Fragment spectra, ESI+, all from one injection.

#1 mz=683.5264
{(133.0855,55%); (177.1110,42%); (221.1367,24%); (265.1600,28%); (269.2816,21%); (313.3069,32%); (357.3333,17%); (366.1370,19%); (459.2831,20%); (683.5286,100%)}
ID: Tentatively CCCCCCCCCCCCCCCCOCCOCCOCCOCCOCCOCCOCCOCCOCCOCCO or a related isomer (C36H74O11, [M+H]+). (p = 0.69). Retention 7.9 min.
Possible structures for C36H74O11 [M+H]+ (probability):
0.69 CCCCCCCCCCCCCCCCOCCOCCOCCOCCOCCOCCOCCOCCOCCOCCO
0.31 other
Assigned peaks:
133.0855 = C6H13O3+
177.1110 = C8H17O4+
221.1367 = C10H21O5+
269.2816 = C18H37O+
313.3069 = C20H41O2+
357.3333 = C22H45O3+
683.5286 = C36H75O11+ (precursor)

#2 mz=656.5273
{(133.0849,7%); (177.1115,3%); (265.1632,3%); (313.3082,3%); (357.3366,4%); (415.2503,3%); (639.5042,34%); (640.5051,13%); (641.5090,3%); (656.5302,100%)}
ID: Likely formula C34H70O10 ([M+NH4]+, ion C34H74NO10+). Class: Organooxygen compounds. (p = 0.81). Retention 7.9 min.
Possible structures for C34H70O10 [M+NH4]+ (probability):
0.51 CCCCCCCCCCCCCCCCOCCOCCOCCOCCOCCOCCOCCOCCOCCO
0.49 other
Assigned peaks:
265.1632 = C12H25O6+
313.3082 = C20H41O2+
357.3366 = C22H45O3+
415.2503 = C18H39O10+
639.5042 = C34H71O10+ loss of NH3
656.5302 = C34H74NO10+ (precursor)

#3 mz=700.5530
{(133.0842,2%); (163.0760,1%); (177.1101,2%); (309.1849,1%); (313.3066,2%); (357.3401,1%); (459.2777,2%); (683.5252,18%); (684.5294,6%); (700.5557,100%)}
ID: Tentatively CCCCCCCCCCCCCCCCOCCOCCOCCOCCOCCOCCOCCOCCOCCOCCO or a related isomer (C36H74O11, [M+NH4]+). Class: Organooxygen compounds. (p = 0.52). Retention 7.9 min.
Possible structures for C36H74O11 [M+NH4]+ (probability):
0.41 CCCCCCCCCCCCCCCCOCCOCCOCCOCCOCCOCCOCCOCCOCCOCCO
0.59 other
Assigned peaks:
133.0842 = C6H13O3+
163.0760 = C10H11O2+
177.1101 = C8H17O4+
309.1849 = C21H25O2+
313.3066 = C20H41O2+
459.2777 = C20H43O11+
683.5252 = C36H75O11+ loss of NH3
700.5557 = C36H78NO11+ (precursor)

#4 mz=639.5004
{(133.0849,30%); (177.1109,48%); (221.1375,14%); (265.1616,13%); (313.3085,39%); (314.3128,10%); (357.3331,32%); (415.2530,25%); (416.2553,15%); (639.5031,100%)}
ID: Tentative composition C34H71O10+. (p = 0.57). Retention 7.9 min.
Possible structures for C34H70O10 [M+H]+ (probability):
0.29 CCCCCCCCCCCCCCCCOCCOCCOCCOCCOCCOCCOCCOCCOCCO
0.04 CC(C)(C)OCCCCCCCCCCCCCCOCCOCCOCCOCCOCCOCCOCCOCCO
0.03 CCCCCCCCCCCCCCCCC(O)COCCOCCOCCOCCOCCOCCOCCOCCO
0.64 other
Assigned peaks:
265.1616 = C12H25O6+
313.3085 = C20H41O2+
357.3331 = C22H45O3+
415.2530 = C18H39O10+
639.5031 = C34H71O10+ (precursor)

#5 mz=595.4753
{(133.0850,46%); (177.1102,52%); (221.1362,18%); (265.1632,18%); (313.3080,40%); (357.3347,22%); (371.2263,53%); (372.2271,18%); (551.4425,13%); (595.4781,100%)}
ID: Likely formula C32H66O9 ([M+H]+, ion C32H67O9+). Class: Organooxygen compounds. (p = 0.89). Retention 8.0 min.
Possible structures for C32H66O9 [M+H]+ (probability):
0.45 CCCCCCCCCCCCCCCCOCCOCCOCCOCCOCCOCCOCCOCCO
0.55 other
Assigned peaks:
265.1632 = C12H25O6+
313.3080 = C20H41O2+
357.3347 = C22H45O3+
371.2263 = C16H35O9+
551.4425 = C30H63O8+ loss of C2H4O
595.4781 = C32H67O9+ (precursor)

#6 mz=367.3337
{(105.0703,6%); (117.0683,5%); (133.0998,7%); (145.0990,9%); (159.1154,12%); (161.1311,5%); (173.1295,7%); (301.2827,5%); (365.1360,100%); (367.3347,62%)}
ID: Tentative composition C27H43+. This scan alone may not settle the call. Retention 8.0 min.

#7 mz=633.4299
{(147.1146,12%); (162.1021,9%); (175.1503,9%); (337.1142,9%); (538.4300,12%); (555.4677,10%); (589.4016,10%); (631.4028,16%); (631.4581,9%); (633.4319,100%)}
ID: Tentative composition C32H66KO9+. Another ion of the same compound would help confirm this. Retention 8.0 min.

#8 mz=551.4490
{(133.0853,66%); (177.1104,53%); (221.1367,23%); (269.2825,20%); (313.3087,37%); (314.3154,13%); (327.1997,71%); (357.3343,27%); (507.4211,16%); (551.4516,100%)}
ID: Likely formula C30H62O8 ([M+H]+, ion C30H63O8+). Class: Organooxygen compounds. (p = 0.89). Retention 8.0 min.
Possible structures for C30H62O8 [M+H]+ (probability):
0.30 CCCCCCCCCCCCCCCCOCCOCCOCCOCCOCCOCCOCCO
0.70 other
Assigned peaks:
269.2825 = C18H37O+
313.3087 = C20H41O2+
327.1997 = C14H31O8+
357.3343 = C22H45O3+
507.4211 = C28H59O7+ loss of C2H4O
551.4516 = C30H63O8+ (precursor)

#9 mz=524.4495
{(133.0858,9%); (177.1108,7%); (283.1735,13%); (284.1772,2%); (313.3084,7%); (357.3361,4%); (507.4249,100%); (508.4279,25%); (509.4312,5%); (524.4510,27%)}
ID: Tentatively CCCCCCCCCCCCCCCCOCCOCCOCCOCCOCCOCCO or a related isomer (C28H58O7, [M+NH4]+). Class: Organooxygen compounds. (p = 0.53). Retention 8.0 min.
Possible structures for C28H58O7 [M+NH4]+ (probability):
0.53 CCCCCCCCCCCCCCCCOCCOCCOCCOCCOCCOCCO
0.47 other
Assigned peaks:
283.1735 = C12H27O7+
507.4249 = C28H59O7+ loss of NH3
524.4510 = C28H62NO7+ (precursor)

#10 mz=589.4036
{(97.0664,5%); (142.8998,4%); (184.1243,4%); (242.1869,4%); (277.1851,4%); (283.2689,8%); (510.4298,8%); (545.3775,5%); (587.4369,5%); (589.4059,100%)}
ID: Tentative composition C30H62KO8+. Another ion of the same compound would help confirm this. Retention 8.0 min.

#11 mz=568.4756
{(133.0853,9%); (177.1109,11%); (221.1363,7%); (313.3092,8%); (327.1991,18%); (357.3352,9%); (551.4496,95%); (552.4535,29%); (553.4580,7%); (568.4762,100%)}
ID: Tentatively CCCCCCCCCCCCCCCCOCCOCCOCCOCCOCCOCCOCCO or a related isomer (C30H62O8, [M+NH4]+). Class: Organooxygen compounds. (p = 0.51). Retention 8.0 min.
Possible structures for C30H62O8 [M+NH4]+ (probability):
0.51 CCCCCCCCCCCCCCCCOCCOCCOCCOCCOCCOCCOCCO
0.04 CCCCCCCCC(CCCCCC)COCCOCCOCCOCCOCCOCCOCCO
0.45 other
Assigned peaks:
327.1991 = C14H31O8+
551.4496 = C30H63O8+ loss of NH3
568.4762 = C30H66NO8+ (precursor)

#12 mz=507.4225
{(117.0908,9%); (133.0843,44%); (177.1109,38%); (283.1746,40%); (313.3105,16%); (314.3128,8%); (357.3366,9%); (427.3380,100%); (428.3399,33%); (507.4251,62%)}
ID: Tentative composition C28H59O7+. Another ion of the same compound would help confirm this. (p = 0.90). Retention 8.0 min.
Assigned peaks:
117.0908 = C6H13O2+
283.1746 = C12H27O7+
313.3105 = C20H41O2+
357.3366 = C22H45O3+
427.3380 = C25H47O5+ loss of C3H12O2
507.4251 = C28H59O7+ (precursor)

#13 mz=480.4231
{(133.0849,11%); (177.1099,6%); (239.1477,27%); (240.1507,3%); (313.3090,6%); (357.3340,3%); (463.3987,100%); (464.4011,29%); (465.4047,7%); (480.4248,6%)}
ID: Tentative composition C26H58NO6+. Another ion of the same compound would help confirm this. (p = 0.58). Retention 8.0 min.
Assigned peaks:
239.1477 = C10H23O6+
463.3987 = C26H55O6+ loss of NH3
480.4248 = C26H58NO6+ (precursor)

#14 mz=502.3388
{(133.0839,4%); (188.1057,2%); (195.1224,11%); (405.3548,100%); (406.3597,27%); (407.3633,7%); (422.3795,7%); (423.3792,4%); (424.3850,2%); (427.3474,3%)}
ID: Tentatively CCCCCCCCCCCCCCCOCCOCCOCCOCCOS(=O)(=O)O or a related isomer (C23H48O8S, [M+NH4]+). (p = 0.66). Retention 8.0 min.
Possible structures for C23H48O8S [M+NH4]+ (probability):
0.66 CCCCCCCCCCCCCCCOCCOCCOCCOCCOS(=O)(=O)O
0.34 other
Assigned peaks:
195.1224 = C8H19O5+
405.3548 = C23H49O5+ loss of H3NO3S

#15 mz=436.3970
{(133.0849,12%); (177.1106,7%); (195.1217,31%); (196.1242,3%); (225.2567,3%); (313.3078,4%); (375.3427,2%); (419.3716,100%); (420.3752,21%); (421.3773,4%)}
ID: Tentatively 2-[2-[2-(2-hexadecoxyethoxy)ethoxy]ethoxy]ethanol, CCCCCCCCCCCCCCCCOCCOCCOCCOCCO or a related isomer (C24H50O5, [M+NH4]+). Class: Organooxygen compounds. (p = 0.55). Retention 8.0 min.
Possible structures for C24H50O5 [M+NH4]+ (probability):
0.55 2-[2-[2-(2-hexadecoxyethoxy)ethoxy]ethoxy]ethanol, CCCCCCCCCCCCCCCCOCCOCCOCCOCCO
0.45 other
Assigned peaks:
195.1217 = C8H19O5+
419.3716 = C24H51O5+ loss of NH3

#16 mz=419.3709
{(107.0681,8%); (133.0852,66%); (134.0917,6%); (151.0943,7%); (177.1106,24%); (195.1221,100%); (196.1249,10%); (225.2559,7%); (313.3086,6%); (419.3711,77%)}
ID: Tentatively 2-[2-[2-(2-hexadecoxyethoxy)ethoxy]ethoxy]ethanol, CCCCCCCCCCCCCCCCOCCOCCOCCOCCO or a related isomer (C24H50O5, [M+H]+). Class: Organooxygen compounds. (p = 0.58). Retention 8.0 min.
Possible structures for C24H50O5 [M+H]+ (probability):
0.58 2-[2-[2-(2-hexadecoxyethoxy)ethoxy]ethoxy]ethanol, CCCCCCCCCCCCCCCCOCCOCCOCCOCCO
0.42 other
Assigned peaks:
107.0681 = C4H11O3+
151.0943 = C6H15O4+
195.1221 = C8H19O5+
225.2559 = C16H33+
313.3086 = C20H41O2+
419.3711 = C24H51O5+ (precursor)

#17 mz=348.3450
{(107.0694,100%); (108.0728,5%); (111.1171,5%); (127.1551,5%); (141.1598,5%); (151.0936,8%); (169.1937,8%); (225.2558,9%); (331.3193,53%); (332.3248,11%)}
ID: Likely formula C20H42O3 ([M+NH4]+, ion C20H46NO3+). This scan alone may not settle the call. (p = 0.87). Retention 8.1 min.
Possible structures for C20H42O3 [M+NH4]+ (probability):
0.28 2-(2-hexadecoxyethoxy)ethanol, CCCCCCCCCCCCCCCCOCCOCCO
0.72 other
Assigned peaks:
107.0694 = C4H11O3+
111.1171 = C8H15+
169.1937 = C12H25+
331.3193 = C20H43O3+ loss of NH3

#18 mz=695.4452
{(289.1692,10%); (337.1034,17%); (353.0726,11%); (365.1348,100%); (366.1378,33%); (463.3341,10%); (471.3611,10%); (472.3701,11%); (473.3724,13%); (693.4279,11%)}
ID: Tentative composition C37H68KO9+. Another ion of the same compound would help confirm this. (p = 0.65). Retention 8.1 min.
Assigned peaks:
463.3341 = C28H47O5+
473.3724 = C29H54KO2+

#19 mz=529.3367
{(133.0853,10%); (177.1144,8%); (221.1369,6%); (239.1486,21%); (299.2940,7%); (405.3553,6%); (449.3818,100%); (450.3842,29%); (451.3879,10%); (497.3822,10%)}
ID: Likely formula C25H52O9S ([M+H]+, ion C25H53O9S+). This scan alone may not settle the call. (p = 0.74). Retention 8.1 min.
Possible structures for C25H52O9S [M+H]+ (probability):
0.33 CCCCCCCCCCCCCCCOCCOCCOCCOCCOCCOS(=O)(=O)O
0.67 other
Assigned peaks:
133.0853 = C6H13O3+
239.1486 = C10H23O6+
299.2940 = C19H39O2+
405.3553 = C23H49O5+
449.3818 = C25H53O6+ loss of SO3

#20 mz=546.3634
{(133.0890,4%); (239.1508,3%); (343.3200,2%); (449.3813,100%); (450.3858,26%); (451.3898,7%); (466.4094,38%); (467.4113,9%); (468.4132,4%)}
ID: Tentatively CCCCCCCCCCCCCCCOCCOCCOCCOCCOCCOS(=O)(=O)O or a related isomer (C25H52O9S, [M+NH4]+). (p = 0.53). Retention 8.1 min.
Possible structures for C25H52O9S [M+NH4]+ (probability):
0.53 CCCCCCCCCCCCCCCOCCOCCOCCOCCOCCOS(=O)(=O)O
0.47 other
Assigned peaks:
449.3813 = C25H53O6+ loss of H3NO3S

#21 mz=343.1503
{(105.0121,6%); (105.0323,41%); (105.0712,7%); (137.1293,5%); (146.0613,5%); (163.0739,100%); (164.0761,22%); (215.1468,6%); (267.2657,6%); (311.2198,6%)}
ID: Tentatively Di(propylene glycol) dibenzoate, CC(COCC(C)OC(=O)c1ccccc1)OC(=O)c1ccccc1 or a related isomer (C20H22O5, [M+H]+). This scan alone may not settle the call. (p = 0.59). Retention 8.2 min.
Possible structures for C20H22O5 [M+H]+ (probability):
0.38 Di(propylene glycol) dibenzoate, CC(COCC(C)OC(=O)c1ccccc1)OC(=O)c1ccccc1
0.10 3-(3-benzoyloxypropoxy)propyl benzoate, O=C(OCCCOCCCOC(=O)c1ccccc1)c1ccccc1
0.07 2-(2-benzoyloxypropoxy)propyl benzoate, CC(COC(=O)c1ccccc1)OCC(C)OC(=O)c1ccccc1
0.45 other
Assigned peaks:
105.0323 = C7H5O+
163.0739 = C10H11O2+

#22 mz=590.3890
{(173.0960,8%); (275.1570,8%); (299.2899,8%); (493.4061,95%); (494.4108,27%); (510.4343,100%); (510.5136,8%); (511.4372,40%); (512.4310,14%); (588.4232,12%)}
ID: Tentative composition C27H60NO10S+. Retention 8.2 min.

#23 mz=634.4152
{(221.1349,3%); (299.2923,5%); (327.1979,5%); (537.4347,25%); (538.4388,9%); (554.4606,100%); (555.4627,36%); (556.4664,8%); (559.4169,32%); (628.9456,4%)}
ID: Likely formula C29H60O11S ([M+NH4]+, ion C29H64NO11S+). Retention 8.2 min.

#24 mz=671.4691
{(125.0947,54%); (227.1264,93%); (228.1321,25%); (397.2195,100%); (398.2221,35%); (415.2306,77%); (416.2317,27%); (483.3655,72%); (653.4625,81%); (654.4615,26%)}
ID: Tentative composition C37H67O10+. Retention 8.3 min.
Assigned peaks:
125.0947 = C8H13O+
227.1264 = C12H19O4+
397.2195 = C21H33O7+
415.2306 = C21H35O8+
483.3655 = C28H51O6+
653.4625 = C37H65O9+ loss of H2O

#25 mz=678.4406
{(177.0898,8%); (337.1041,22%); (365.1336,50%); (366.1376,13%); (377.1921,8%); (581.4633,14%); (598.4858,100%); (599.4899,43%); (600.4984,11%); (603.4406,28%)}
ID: Tentative composition C31H68NO12S+. Another ion of the same compound would help confirm this. Retention 8.3 min.

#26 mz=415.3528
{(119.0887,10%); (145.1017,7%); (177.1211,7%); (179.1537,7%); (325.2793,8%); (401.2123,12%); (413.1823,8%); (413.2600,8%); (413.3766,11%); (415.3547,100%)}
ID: Tentative composition C28H47O2+. This scan alone may not settle the call. Retention 8.4 min.

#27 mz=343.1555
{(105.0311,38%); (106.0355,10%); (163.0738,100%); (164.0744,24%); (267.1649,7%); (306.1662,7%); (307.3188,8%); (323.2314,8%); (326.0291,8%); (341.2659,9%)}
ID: [M+H]+ of C20H22O5; best candidate, uncertain: Di(propylene glycol) dibenzoate, CC(COCC(C)OC(=O)c1ccccc1)OC(=O)c1ccccc1. This scan alone may not settle the call. (p = 0.54). Retention 8.4 min.
Possible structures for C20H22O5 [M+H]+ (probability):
0.54 Di(propylene glycol) dibenzoate, CC(COCC(C)OC(=O)c1ccccc1)OC(=O)c1ccccc1
0.06 2-(2-benzoyloxypropoxy)propyl benzoate, CC(COC(=O)c1ccccc1)OCC(C)OC(=O)c1ccccc1
0.04 3-(3-benzoyloxypropoxy)propyl benzoate, O=C(OCCCOCCCOC(=O)c1ccccc1)c1ccccc1
0.36 other
Assigned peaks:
105.0311 = C7H5O+
163.0738 = C10H11O2+

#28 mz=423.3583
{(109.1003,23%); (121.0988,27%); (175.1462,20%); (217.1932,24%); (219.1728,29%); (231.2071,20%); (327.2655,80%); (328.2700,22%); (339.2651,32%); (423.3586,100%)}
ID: Likely formula C30H46O ([M+H]+, ion C30H47O+). (p = 0.83). Retention 8.5 min.
Assigned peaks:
109.1003 = C8H13+
121.0988 = C9H13+
175.1462 = C13H19+
217.1932 = C16H25+
219.1728 = C15H23O+
231.2071 = C17H27+
327.2655 = C23H35O+ loss of C7H12
339.2651 = C24H35O+ loss of C6H12
423.3586 = C30H47O+ (precursor)

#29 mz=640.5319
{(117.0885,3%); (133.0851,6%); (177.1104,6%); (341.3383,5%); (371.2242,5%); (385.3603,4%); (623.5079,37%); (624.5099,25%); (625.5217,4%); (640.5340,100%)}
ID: Tentatively CCCCCCCCCCCCCCCCCCOCCOCCOCCOCCOCCOCCOCCOCCO or a related isomer (C34H70O9, [M+NH4]+). This scan alone may not settle the call. (p = 0.64). Retention 8.6 min.
Possible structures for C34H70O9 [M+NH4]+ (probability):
0.64 CCCCCCCCCCCCCCCCCCOCCOCCOCCOCCOCCOCCOCCOCCO
0.36 other
Assigned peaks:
117.0885 = C6H13O2+
341.3383 = C22H45O2+
371.2242 = C16H35O9+
623.5079 = C34H71O9+ loss of NH3
640.5340 = C34H74NO9+ (precursor)

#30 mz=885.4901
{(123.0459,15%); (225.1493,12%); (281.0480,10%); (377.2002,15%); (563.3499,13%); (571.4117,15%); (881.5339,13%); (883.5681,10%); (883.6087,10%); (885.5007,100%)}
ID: Likely formula C47H74O14 ([M+Na]+, ion C47H74NaO14+). Another ion of the same compound would help confirm this. (p = 0.75). Retention 8.6 min.
Assigned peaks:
225.1493 = C13H21O3+
885.5007 = C47H74NaO14+ (precursor)

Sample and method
Organism: Homo sapiens
Mass spectrometer: maXis
Study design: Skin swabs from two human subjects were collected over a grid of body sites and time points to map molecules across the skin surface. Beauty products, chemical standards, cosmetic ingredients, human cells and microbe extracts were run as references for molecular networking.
Material: skin swab
Dataset: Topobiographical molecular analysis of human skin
